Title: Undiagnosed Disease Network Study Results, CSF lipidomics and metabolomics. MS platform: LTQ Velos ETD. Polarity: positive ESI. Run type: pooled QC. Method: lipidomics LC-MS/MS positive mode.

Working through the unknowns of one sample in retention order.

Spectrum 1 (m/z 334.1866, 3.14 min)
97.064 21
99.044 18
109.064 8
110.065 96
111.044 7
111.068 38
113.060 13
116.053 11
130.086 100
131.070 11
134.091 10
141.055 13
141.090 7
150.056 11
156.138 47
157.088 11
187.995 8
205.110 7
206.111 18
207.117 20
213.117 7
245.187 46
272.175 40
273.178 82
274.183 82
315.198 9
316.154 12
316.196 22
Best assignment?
Best ion formula, uncertain: C15H28NO7+. This spectrum alone may not be enough to confirm it.

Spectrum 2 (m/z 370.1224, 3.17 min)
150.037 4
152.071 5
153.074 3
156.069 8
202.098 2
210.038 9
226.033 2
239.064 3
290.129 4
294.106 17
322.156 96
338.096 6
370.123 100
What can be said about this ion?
Candidate ion formulas, none certain: C19H20N3O3S+ 0.62. Top candidate: [M+H]+ of C19H19N3O3S. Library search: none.

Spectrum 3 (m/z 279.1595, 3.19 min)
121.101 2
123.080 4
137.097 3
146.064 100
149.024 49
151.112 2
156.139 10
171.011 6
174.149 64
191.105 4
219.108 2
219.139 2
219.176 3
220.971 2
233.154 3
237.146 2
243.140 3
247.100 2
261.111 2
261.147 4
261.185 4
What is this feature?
Ion formula C16H23O4+; adduct and structure open. A better scan would help confirm this.

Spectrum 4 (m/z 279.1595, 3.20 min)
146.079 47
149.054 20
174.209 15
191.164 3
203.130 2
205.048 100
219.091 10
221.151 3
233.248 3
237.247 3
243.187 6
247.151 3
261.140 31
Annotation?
Best ion formula, uncertain: C16H23O4+. A better scan would help confirm this. Much of the strong signal is not assigned to this ion.

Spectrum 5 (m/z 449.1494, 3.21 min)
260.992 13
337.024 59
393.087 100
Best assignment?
Precursor loses C4H8 to 393.087. Candidate ion formulas, none certain: C20H25N4O6S+ 0.39. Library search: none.

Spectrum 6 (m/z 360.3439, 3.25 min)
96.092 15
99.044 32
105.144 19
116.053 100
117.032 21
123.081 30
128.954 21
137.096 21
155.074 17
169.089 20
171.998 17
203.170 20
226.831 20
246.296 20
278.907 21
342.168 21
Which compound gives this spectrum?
By mass alone: 123.081 C8H11O+, 99.044 C5H7O2+. No confident formula. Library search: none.

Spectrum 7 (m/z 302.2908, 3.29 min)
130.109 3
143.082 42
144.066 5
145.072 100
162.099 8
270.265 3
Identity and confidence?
No confident formula. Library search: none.

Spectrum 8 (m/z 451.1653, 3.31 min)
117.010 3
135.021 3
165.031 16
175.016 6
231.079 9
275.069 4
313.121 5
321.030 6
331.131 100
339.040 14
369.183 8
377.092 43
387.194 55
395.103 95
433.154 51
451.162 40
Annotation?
Precursor loses H2O to 433.154, C4H8 to 395.103. Candidate ion formulas, none certain: C19H33O8P2+ 0.59. Top candidate: [M+H]+ of C19H32O8P2. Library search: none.

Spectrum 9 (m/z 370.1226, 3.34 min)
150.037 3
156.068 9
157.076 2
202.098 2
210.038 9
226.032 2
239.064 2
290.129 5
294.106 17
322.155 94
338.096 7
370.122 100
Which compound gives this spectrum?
Candidate ion formulas, none certain: C16H21FN3O4S+ 0.65; C19H20N3O3S+ 0.35. Top candidate: [M+H]+ of C16H20FN3O4S. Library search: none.

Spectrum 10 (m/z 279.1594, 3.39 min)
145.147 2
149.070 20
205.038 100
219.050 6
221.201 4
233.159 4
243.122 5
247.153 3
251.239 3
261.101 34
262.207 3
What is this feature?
Ion formula C16H23O4+; adduct and structure open. A better scan would help confirm this. Much of the strong signal is not assigned to this ion.

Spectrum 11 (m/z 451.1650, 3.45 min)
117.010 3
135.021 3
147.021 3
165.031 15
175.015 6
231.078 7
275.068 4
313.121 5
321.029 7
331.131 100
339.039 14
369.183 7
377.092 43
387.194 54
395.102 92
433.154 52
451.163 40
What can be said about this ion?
Precursor loses H2O to 433.154, C4H8 to 395.102. Candidate ion formulas, none certain: C19H33O8P2+ 0.69; C24H29NaO5P+ 0.09. Top candidate: [M+H]+ of C19H32O8P2. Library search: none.

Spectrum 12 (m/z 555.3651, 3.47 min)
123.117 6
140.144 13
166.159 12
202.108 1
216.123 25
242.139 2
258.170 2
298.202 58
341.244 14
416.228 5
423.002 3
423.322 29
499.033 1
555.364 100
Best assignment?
Precursor loses C5H8O4 to 423.322. Ion C29H51N2O8+, likely [M+H]+ of C29H50N2O8; structure open. A better scan would help confirm this. Confidence 0.82.

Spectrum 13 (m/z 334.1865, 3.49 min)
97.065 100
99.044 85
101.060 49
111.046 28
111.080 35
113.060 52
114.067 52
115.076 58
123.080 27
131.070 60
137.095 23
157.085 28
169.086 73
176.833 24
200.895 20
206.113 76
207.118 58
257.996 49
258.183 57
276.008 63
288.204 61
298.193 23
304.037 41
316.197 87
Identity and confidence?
Ion C15H28NO7+, likely [M+NH4]+ of C15H24O7; structure open. A better scan would help confirm this. Confidence 0.75.

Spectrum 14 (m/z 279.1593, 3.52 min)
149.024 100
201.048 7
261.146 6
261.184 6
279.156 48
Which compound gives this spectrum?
Ion C16H23O4+, likely [M+H]+ of C16H22O4; structure open. Class: Benzene and substituted derivatives. Confidence 0.80.
Candidates for C16H22O4 [M+H]+, with the chance of each: Dibutyl phthalate, CCCCOC(=O)c1ccccc1C(=O)OCCCC, p=0.30; Diisobutyl phthalate, CC(C)COC(=O)c1ccccc1C(=O)OCC(C)C, p=0.08; Octyl hydrogen phthalate, CCCCCCCCOC(=O)c1ccccc1C(=O)O, p=0.06; not listed, p=0.56

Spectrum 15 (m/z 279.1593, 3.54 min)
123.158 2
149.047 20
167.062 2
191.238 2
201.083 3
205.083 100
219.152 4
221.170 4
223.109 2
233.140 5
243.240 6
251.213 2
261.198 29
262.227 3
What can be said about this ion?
Ion formula C16H23O4+; adduct and structure open. A better scan would help confirm this. Much of the strong signal is not assigned to this ion.

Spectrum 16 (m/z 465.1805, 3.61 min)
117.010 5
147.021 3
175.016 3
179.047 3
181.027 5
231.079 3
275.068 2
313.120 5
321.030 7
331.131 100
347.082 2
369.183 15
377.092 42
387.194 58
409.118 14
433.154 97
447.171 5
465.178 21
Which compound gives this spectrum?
Precursor loses CH4O to 433.154, C4H8 to 409.118. Candidate ion formulas, none certain: C20H35O8P2+ 0.73. Top candidate: [M+H]+ of C20H34O8P2. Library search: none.

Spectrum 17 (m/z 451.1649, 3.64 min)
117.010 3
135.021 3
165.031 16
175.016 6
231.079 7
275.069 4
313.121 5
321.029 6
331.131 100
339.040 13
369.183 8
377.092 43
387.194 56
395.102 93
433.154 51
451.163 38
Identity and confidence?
Precursor loses H2O to 433.154, C4H8 to 395.102. Candidate ion formulas, none certain: C19H33O8P2+ 0.72; C24H29NaO5P+ 0.09. Top candidate: [M+H]+ of C19H32O8P2. Assuming C19H33O8P2+: fragments: 433.154 C19H31O7P2+, 395.102 C15H25O8P2+, 377.092 C15H23O7P2+. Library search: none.

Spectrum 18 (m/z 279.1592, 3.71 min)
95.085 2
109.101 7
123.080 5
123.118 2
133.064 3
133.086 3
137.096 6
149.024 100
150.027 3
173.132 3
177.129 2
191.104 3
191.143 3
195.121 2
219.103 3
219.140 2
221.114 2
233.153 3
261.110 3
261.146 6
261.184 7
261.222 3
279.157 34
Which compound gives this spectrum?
Ion C16H23O4+, likely [M+H]+ of C16H22O4; structure open. Confidence 0.94.
Candidates for C16H22O4 [M+H]+, with the chance of each: Dibutyl phthalate, CCCCOC(=O)c1ccccc1C(=O)OCCCC, p=0.30; Diisobutyl phthalate, CC(C)COC(=O)c1ccccc1C(=O)OCC(C)C, p=0.07; MEHP, CCCCC(CC)COC(=O)c1ccccc1C(=O)O, p=0.05; not listed, p=0.58

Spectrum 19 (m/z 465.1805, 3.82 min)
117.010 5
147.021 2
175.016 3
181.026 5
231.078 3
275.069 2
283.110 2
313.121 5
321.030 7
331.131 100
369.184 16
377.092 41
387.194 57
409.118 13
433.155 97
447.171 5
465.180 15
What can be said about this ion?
Precursor loses CH4O to 433.155, C4H8 to 409.118. Candidate ion formulas, none certain: C20H35O8P2+ 0.77. Top candidate: [M+H]+ of C20H34O8P2. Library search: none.
